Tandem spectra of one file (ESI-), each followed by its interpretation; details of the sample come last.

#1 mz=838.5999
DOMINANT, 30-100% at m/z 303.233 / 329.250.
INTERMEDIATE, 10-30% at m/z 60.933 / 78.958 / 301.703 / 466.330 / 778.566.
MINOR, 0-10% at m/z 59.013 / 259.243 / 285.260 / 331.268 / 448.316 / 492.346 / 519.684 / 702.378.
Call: Likely formula C46H84NO7P ([M+HCOO]-, ion C47H85NO9P-). Class: Glycerophospholipids. This scan alone may not settle the call. Estimated probability 0.88. Eluted at 10.4 min.
Peaks: 259.243 C19H31-; 285.260 C21H33-; 303.233 C20H31O2-; 329.250 C22H33O2-; 466.330 C23H49NO6P-; 492.346 C25H51NO6P-

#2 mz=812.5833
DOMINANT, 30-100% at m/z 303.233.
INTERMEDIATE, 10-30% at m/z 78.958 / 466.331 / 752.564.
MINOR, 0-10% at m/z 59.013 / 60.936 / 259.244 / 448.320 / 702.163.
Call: Tentatively the lipid PC O-36:4 (C44H82NO7P, [M+HCOO]-). Estimated probability 0.57. Eluted at 10.4 min.
Peaks: 259.244 C19H31-; 303.233 C20H31O2-; 448.320 C23H47NO5P-; 466.331 C23H49NO6P-; 752.564 C43H79NO7P- (loss of C2H4O2)

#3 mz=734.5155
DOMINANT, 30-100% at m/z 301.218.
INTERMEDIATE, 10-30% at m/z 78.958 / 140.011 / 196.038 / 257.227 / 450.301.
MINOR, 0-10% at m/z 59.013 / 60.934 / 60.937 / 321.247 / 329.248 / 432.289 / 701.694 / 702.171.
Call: Tentative composition C42H73NO7P-. Eluted at 10.4 min.
Peaks: 140.011 C6H4O4-•; 257.227 C19H29-; 301.218 C20H29O2-; 432.289 C22H43NO5P-; 450.301 C22H45NO6P-

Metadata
Species: Danio rerio
Instrument: Thermo Q Exactive HF-X Orbitrap
Method: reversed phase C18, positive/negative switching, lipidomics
Genotype: wild type
Time: 4 weeks
Material: muscle
Sample: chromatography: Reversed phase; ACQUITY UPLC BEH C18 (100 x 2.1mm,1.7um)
Project: Lipidomics of Tango2 Deficient and Wildtype Zebrafish Muscle Tissue
Repository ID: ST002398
